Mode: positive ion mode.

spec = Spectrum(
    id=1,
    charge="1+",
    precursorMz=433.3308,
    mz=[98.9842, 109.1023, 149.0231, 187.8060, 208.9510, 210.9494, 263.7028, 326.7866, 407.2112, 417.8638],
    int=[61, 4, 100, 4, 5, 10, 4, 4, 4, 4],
    ann=["", "", "C8H5O3+", "", "", "", "", "", "", ""]
)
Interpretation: Tentative composition C27H45O4+. Retention 40.6 min.
Ranked candidates for C27H44O4 [M+H]+: 0.16 2-O-decyl 1-O-nonyl benzene-1,2-dicarboxylate, CCCCCCCCCCOC(=O)c1ccccc1C(=O)OCCCCCCCCC | 0.84 none of these

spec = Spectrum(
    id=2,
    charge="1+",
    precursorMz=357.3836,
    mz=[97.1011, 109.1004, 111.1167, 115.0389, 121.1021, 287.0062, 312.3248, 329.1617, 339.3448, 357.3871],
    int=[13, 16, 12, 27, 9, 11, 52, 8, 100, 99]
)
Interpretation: Losses from the precursor: C2H7N to 312.3248. Low-mass fragments fit 121.1021 C9H13+, 115.0389 C5H7O3+, 111.1167 C8H15+, 97.1011 C7H13+. Retention 38.2 min.

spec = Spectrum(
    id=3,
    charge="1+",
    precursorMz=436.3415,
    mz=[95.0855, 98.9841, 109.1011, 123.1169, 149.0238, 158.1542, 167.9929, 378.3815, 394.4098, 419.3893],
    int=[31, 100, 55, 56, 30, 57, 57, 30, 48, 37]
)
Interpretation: Low-mass fragments fit 123.1169 C9H15+, 109.1011 C8H13+, 95.0855 C7H11+. Retention 40.8 min.

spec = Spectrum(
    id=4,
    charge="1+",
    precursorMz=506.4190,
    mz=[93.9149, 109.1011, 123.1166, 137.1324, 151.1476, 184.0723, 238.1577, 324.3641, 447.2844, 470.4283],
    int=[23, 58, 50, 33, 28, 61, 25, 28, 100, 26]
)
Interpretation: Low-mass fragments fit 151.1476 C11H19+, 137.1324 C10H17+, 123.1166 C9H15+, 109.1011 C8H13+. Retention 38.4 min.

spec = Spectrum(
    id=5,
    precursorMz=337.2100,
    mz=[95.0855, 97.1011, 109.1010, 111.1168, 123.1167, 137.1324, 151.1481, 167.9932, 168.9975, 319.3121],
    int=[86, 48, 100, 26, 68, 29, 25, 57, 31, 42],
    ann=["C7H11+", "C7H13+", "C8H13+", "C8H15+", "C9H15+", "C10H17+", "C11H19+", "", "", ""]
)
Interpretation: Tentative composition C18H29N2O4+. A better scan would help confirm this. Retention 41.1 min.

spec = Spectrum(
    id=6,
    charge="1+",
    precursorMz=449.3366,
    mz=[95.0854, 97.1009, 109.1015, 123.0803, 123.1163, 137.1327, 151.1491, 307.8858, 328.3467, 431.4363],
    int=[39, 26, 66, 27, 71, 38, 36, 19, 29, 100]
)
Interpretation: Low-mass fragments fit 151.1491 C11H19+, 137.1327 C10H17+, 123.1163 C9H15+, 109.1015 C8H13+, 97.1009 C7H13+, 95.0854 C7H11+. Retention 39.8 min.

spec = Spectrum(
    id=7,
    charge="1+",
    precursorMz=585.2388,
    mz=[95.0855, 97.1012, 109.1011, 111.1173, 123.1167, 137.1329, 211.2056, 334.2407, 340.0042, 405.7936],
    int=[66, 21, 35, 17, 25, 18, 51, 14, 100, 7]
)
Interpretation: Low-mass fragments fit 137.1329 C10H17+, 123.1167 C9H15+, 111.1173 C8H15+, 109.1011 C8H13+, 97.1012 C7H13+, 95.0855 C7H11+. Retention 38.1 min.

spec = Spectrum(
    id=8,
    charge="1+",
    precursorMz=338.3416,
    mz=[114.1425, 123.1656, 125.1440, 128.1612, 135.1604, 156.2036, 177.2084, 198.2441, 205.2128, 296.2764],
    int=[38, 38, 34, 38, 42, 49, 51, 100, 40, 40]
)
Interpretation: Ion formula C22H44NO+; adduct and structure open. A better scan would help confirm this. Much of the strong signal is not assigned to this ion. Retention 38.7 min.

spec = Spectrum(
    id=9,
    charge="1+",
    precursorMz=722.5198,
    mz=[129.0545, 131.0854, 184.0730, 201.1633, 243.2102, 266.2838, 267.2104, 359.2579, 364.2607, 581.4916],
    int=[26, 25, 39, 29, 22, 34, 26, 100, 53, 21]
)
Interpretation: Low-mass fragments fit 131.0854 C10H11+. Retention 41.3 min.

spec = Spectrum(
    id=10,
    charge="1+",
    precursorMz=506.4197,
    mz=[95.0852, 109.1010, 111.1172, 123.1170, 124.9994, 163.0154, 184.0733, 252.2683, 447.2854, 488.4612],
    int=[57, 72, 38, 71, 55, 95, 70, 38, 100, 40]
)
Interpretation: Low-mass fragments fit 123.1170 C9H15+, 111.1172 C8H15+, 109.1010 C8H13+, 95.0852 C7H11+. Retention 37.3 min.

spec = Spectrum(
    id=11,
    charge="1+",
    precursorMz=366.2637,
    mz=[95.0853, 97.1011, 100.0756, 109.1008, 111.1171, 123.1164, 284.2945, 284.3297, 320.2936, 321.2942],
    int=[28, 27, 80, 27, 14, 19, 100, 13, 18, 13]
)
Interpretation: Low-mass fragments fit 123.1164 C9H15+, 111.1171 C8H15+, 109.1008 C8H13+, 97.1011 C7H13+, 95.0853 C7H11+. Retention 40.9 min.

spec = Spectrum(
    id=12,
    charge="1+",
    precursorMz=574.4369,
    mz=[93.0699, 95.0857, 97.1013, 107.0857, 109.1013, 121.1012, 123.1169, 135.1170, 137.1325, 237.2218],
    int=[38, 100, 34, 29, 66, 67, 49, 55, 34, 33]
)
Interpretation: Low-mass fragments fit 137.1325 C10H17+, 135.1170 C10H15+, 123.1169 C9H15+, 121.1012 C9H13+, 109.1013 C8H13+, 107.0857 C8H11+, 97.1013 C7H13+, 95.0857 C7H11+, 93.0699 C7H9+. Retention 39.3 min.

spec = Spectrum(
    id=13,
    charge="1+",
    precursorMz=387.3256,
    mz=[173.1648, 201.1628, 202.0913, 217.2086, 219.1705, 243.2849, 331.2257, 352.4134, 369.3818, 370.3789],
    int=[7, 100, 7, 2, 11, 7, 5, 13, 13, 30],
    ann=["", "C15H21+", "", "", "", "", "", "", "", ""]
)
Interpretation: Tentative composition C26H43O2+. Retention 38.9 min.

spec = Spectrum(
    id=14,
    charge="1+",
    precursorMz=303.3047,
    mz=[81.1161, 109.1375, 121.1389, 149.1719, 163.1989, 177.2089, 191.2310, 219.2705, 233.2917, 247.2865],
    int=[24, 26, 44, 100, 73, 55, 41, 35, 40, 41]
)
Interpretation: Ion formula C22H39+; adduct and structure open. A better scan would help confirm this. Much of the strong signal is not assigned to this ion. Retention 37.3 min.

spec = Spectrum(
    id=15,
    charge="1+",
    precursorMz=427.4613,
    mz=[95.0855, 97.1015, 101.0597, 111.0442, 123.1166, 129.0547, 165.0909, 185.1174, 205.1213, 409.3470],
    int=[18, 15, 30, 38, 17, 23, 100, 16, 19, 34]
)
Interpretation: Low-mass fragments fit 123.1166 C9H15+, 97.1015 C7H13+, 95.0855 C7H11+. Retention 39.9 min.

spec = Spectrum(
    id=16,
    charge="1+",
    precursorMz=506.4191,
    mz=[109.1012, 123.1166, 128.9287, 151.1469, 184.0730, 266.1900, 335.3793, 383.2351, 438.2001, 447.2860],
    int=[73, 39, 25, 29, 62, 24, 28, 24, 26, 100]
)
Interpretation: Low-mass fragments fit 123.1166 C9H15+, 109.1012 C8H13+. Retention 39.5 min.

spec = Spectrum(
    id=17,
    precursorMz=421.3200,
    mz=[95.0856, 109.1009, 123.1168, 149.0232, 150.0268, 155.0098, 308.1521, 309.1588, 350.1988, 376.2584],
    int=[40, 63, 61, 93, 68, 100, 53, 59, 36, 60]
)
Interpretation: Low-mass fragments fit 123.1168 C9H15+, 109.1009 C8H13+, 95.0856 C7H11+. Retention 38.3 min.

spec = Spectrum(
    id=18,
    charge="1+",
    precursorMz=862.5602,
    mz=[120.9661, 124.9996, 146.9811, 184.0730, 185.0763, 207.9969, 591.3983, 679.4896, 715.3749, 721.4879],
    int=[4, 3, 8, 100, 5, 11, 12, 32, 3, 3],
    ann=["", "", "", "C5H15NO4P+", "", "", "C31H60O8P+", "", "", ""]
)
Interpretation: Tentative composition C48H81NO10P+. Retention 38.0 min.
Ranked candidates for C48H80NO10P [M+H]+: 0.04 CCCCCC=CCC=CCC=CC=CC(=O)CCCC(=O)OC(COC(=O)CCCCCCCCc1oc(CCCCC)c(C)c1C)COP(=O)([O-])OCC[N+](C)(C)C | 0.04 CCCCCC=CCC=CCC=CC=CC(=O)CCCC(=O)OC(COC(=O)CCCCCCCCCCc1oc(CCC)c(C)c1C)COP(=O)([O-])OCC[N+](C)(C)C | 0.03 CCC=CC(O)CC=CC=CCC=CCC=CCCCC(=O)OC(COC(=O)CCCCCCCCc1oc(CCCCC)c(C)c1C)COP(=O)([O-])OCC[N+](C)(C)C | 0.03 CCCCCC=CCC=CCC=CC=CC(=O)CCCC(=O)OCC(COP(=O)([O-])OCC[N+](C)(C)C)OC(=O)CCCCCCCCc1oc(CCCCC)c(C)c1C | 0.86 none of these

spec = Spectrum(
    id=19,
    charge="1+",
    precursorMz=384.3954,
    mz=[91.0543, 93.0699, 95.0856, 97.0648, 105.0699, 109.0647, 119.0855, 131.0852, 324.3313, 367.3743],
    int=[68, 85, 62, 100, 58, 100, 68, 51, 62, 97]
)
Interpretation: Low-mass fragments fit 131.0852 C10H11+, 119.0855 C9H11+, 105.0699 C8H9+, 95.0856 C7H11+, 93.0699 C7H9+, 91.0543 C7H7+. Retention 40.2 min.

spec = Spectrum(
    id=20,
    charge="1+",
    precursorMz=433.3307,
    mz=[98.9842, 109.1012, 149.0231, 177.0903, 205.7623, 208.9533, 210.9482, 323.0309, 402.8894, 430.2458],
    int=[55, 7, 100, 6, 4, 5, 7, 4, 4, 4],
    ann=["", "C8H13+", "C8H5O3+", "C11H13O2+", "", "", "", "", "", ""]
)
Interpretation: Tentative composition C27H45O4+. Retention 41.7 min.
Ranked candidates for C27H44O4 [M+H]+: 0.16 2-O-decyl 1-O-nonyl benzene-1,2-dicarboxylate, CCCCCCCCCCOC(=O)c1ccccc1C(=O)OCCCCCCCCC | 0.84 none of these

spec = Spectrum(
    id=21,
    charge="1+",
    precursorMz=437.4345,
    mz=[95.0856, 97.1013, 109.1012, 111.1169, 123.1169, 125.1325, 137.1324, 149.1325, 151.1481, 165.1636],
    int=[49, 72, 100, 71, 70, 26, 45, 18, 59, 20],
    ann=["C7H11+", "C7H13+", "C8H13+", "C8H15+", "C9H15+", "C9H17+", "C10H17+", "C11H17+", "C11H19+", "C12H21+"]
)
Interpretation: Likely formula C29H56O2 ([M+H]+, ion C29H57O2+). Retention 39.0 min.

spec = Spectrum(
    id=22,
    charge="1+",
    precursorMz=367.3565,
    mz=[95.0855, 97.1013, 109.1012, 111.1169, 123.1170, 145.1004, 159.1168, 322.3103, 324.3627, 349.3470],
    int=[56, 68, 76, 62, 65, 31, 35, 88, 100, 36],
    ann=["C7H11+", "C7H13+", "C8H13+", "C8H15+", "C9H15+", "", "", "", "", "C24H45O+ loss of H2O"]
)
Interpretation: Likely formula C24H46O2 ([M+H]+, ion C24H47O2+). Retention 39.4 min.

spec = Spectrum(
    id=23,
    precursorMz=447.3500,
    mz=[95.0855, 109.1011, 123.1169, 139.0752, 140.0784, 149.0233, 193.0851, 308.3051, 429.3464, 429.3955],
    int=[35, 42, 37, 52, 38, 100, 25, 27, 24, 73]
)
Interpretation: Low-mass fragments fit 123.1169 C9H15+, 109.1011 C8H13+, 95.0855 C7H11+. Retention 40.6 min.

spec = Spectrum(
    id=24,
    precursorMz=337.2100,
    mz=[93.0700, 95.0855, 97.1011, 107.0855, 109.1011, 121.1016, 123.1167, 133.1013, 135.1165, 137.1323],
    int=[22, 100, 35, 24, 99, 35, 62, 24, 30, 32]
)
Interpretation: Tentative formulas, best first: C18H29N2O4+ 0.15. Low-mass fragments fit 137.1323 C10H17+, 135.1165 C10H15+, 133.1013 C10H13+, 123.1167 C9H15+, 121.1016 C9H13+, 109.1011 C8H13+, 107.0855 C8H11+, 97.1011 C7H13+, 95.0855 C7H11+, 93.0700 C7H9+. Retention 39.1 min.

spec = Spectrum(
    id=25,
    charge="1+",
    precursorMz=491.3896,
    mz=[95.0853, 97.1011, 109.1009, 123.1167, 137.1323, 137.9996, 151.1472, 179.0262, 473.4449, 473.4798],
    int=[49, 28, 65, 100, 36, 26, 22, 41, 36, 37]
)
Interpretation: Low-mass fragments fit 137.1323 C10H17+, 123.1167 C9H15+, 109.1009 C8H13+, 97.1011 C7H13+, 95.0853 C7H11+. Retention 41.2 min.

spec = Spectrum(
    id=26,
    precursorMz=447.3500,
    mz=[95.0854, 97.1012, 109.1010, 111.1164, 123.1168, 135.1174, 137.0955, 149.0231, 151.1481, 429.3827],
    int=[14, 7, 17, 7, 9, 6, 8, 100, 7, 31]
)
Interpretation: Low-mass fragments fit 151.1481 C11H19+, 135.1174 C10H15+, 123.1168 C9H15+, 111.1164 C8H15+, 109.1010 C8H13+, 97.1012 C7H13+, 95.0854 C7H11+. Retention 41.7 min.

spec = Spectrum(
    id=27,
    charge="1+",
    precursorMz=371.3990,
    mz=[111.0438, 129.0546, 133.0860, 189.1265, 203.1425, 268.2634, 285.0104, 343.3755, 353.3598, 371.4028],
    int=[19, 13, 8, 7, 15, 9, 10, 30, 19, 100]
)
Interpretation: Unassigned. Retention 39.9 min.

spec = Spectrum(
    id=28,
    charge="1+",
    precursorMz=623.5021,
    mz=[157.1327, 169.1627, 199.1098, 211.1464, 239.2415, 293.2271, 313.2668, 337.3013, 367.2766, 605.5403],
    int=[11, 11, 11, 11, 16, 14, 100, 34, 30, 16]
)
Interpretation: Ion formula C41H67O4+; adduct and structure open. A better scan would help confirm this. Retention 41.5 min.

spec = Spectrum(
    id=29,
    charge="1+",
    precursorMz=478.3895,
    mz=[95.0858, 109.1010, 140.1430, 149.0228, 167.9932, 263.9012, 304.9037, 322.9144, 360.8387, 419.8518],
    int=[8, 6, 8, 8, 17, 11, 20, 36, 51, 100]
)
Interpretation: Low-mass fragments fit 140.1430 C9H18N+, 109.1010 C8H13+, 95.0858 C7H11+. Retention 41.9 min.

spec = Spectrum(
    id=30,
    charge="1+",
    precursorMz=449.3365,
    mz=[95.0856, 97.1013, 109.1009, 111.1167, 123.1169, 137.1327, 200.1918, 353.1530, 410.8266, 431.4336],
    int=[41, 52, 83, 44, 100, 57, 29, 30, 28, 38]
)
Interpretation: Low-mass fragments fit 137.1327 C10H17+, 123.1169 C9H15+, 111.1167 C8H15+, 109.1009 C8H13+, 97.1013 C7H13+, 95.0856 C7H11+. Retention 40.9 min.

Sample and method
Source: Mus musculus; MERS coronavirus
Mass spectrometer: LTQ Orbitrap Velos
Preparation in this study: MPLEx chloroform/methanol extraction of lung homogenate; lipid (organic) phase analysed by LC-MS/MS on an LTQ Orbitrap Velos, positive mode, HSS T3 column.
Sample: strain: C57BL/6J-hDPP4; method: lipidomics LC-MS/MS positive mode, LTQ Orbitrap Velos, HSS T3; material: lung; time: day 4; dose: 5x10^6 pfu; treatment: icMERS-CoV MA1 infection, 5x10^6 pfu
Dataset: Mouse lung lipidome response to an icMERS coronavirus MM001
